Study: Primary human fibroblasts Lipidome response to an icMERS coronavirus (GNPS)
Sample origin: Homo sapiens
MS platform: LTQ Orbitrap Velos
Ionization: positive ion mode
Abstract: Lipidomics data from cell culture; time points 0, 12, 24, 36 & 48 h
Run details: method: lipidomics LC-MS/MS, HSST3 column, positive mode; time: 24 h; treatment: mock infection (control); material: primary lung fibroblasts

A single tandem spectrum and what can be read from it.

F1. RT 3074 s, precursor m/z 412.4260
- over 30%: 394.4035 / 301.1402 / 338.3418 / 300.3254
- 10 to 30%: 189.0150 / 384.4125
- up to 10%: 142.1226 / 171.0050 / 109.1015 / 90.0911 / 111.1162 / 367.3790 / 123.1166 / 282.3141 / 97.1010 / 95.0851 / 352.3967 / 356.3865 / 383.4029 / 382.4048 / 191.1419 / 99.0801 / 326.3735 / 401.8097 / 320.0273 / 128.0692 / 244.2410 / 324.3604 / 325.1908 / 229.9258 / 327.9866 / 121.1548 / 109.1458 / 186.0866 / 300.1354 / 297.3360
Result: Small ions: 111.1162 C8H15+, 109.1015 C8H13+, 97.1010 C7H13+, 90.0911 C4H12NO+. No formula scored well. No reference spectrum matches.
